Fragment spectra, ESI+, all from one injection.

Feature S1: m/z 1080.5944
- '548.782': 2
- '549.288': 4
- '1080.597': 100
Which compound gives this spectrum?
Tentative composition C56H83N9NaO9S+. Another ion of the same compound would help confirm this. Retention 7.1 min.

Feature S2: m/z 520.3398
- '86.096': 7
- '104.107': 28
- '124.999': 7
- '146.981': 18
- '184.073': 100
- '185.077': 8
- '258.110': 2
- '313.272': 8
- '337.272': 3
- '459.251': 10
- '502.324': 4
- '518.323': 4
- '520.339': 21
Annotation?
Tentatively the lipid LPC 18:2 (C26H50NO7P, [M+H]+). Retention 6.6 min.
Peak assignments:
- 520.339 C26H51NO7P+ (precursor)
- 184.073 C5H15NO4P+
- 124.999 C2H6O4P+
- 104.107 C5H14NO+
- 86.096 C5H12N+

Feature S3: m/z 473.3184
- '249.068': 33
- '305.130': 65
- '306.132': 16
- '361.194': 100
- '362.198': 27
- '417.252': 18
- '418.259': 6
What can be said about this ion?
C29H46O3P+; most likely C29H45O3P as [M+H]+. No structure assigned. Retention 9.5 min.

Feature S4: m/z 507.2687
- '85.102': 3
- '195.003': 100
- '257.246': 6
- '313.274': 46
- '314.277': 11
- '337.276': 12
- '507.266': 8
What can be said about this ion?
Likely the lipid LPG 16:0 (C22H45O9P, [M+Na]+). Retention 6.8 min.
Peak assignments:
- 507.266 C22H45NaO9P+ (precursor)
- 313.274 C19H37O3+
- 195.003 C3H9NaO6P+

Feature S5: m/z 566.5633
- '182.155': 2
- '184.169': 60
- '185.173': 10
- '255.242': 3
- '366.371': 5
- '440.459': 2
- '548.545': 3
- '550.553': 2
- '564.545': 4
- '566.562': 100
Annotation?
C35H72N3O2+; most likely C35H71N3O2 as [M+H]+. No structure assigned. Class: Fatty Acyls. Retention 9.4 min.
Structure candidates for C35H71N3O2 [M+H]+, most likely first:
- CCCCCCCCCCCCCCCCCCCC(=O)NCCCCNCCCNC(=O)CCCCCCC (in silico), p=0.14
- something else, p=0.86
Peak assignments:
- 566.562 C35H72N3O2+ (precursor)
- 184.169 C11H22NO+

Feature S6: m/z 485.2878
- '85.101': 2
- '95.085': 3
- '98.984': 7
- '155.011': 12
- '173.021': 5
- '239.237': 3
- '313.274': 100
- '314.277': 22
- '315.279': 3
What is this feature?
Tentatively the lipid LPG 16:0 (C22H45O9P, [M+H]+). Retention 6.9 min.

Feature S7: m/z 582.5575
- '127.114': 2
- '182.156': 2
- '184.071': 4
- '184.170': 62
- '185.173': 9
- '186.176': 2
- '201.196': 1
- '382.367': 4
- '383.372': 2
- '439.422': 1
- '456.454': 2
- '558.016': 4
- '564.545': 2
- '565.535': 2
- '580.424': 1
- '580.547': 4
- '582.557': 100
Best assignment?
Formula candidates: C35H72N3O3+ (score 0.86, explains 42%). Top candidate: [M+H]+ of C35H71N3O3. If C35H72N3O3+: main product ions: 382.367 C24H48NO2+, 184.170 C11H22NO+. Retention 8.7 min.

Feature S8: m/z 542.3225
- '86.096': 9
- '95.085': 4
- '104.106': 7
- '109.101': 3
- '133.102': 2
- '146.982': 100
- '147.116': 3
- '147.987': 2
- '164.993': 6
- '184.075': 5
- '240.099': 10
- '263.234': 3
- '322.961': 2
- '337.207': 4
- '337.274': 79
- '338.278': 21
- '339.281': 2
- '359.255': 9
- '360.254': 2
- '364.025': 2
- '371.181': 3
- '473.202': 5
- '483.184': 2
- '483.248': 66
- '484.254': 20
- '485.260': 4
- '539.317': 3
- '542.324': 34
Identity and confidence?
C26H50NNaO7P+; most likely C26H50NO7P as [M+Na]+. No structure assigned. Class: Glycerophospholipids. Retention 6.4 min.
Peak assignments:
- 542.324 C26H50NNaO7P+ (precursor)
- 483.248 C23H41NaO7P+ (C3H9N lost)
- 359.255 C21H36NaO3+
- 337.274 C21H37O3+
- 184.075 C12H10NO+
- 164.993 C2H7NaO5P+
- 146.982 C2H5NaO4P+
- 104.106 C5H14NO+
- 95.085 C7H11+
- 86.096 C5H12N+

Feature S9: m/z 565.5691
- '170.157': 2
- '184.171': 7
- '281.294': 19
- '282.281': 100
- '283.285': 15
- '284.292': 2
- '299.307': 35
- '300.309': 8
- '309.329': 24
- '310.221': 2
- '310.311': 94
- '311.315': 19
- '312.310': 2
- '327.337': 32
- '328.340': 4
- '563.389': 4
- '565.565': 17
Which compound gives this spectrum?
Tentative composition C36H73N2O2+. The call may need more than this one scan. Retention 10.3 min.

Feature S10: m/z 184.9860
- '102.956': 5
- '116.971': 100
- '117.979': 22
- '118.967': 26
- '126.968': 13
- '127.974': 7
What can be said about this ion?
Reads as inorganic or metal-containing ion. Retention 10.0 min.

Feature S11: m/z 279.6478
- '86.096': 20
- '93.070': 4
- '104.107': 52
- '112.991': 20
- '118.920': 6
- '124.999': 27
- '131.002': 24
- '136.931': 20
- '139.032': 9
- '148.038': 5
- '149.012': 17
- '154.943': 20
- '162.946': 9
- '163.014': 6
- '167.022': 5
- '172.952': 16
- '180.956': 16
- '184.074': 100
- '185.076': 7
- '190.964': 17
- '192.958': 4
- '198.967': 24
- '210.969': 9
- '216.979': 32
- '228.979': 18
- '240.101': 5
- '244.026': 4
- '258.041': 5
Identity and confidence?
No annotation. Retention 6.5 min.

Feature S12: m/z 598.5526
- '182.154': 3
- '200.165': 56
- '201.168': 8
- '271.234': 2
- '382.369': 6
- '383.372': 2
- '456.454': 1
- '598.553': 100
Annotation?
Tentative composition C35H72N3O4+. Retention 8.3 min.
Peak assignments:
- 598.553 C35H72N3O4+ (precursor)
- 200.165 C11H22NO2+
- 182.154 C11H20NO+

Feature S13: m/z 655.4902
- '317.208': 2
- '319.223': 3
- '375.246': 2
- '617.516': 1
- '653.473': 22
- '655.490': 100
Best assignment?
Tentative composition C39H68NaO6+. This scan alone may not settle the call. Retention 10.1 min.

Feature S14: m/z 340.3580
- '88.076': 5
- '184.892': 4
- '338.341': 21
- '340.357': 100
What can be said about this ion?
Tentative composition C22H46NO+. Retention 9.7 min.

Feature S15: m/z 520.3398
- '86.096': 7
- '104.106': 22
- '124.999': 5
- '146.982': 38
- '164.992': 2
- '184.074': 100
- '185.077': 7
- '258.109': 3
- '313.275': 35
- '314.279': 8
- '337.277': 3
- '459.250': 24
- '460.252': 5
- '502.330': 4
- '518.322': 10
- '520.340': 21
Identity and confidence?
Tentatively the lipid LPC 18:2 (C26H50NO7P, [M+H]+). Retention 6.6 min.
Peak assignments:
- 520.340 C26H51NO7P+ (precursor)
- 502.330 C26H49NO6P+ (H2O lost)
- 184.074 C5H15NO4P+
- 124.999 C2H6O4P+
- 104.106 C5H14NO+
- 86.096 C5H12N+

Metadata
Source given for the study: food metagenome
Acquired on: maXis
Preparation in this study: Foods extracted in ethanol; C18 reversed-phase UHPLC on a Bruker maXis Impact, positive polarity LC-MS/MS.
Extract: ethanol
Material: food
Dose: 10x dilution
Method: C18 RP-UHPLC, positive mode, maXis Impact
Project: FOOD Project - Plate 1
Accession: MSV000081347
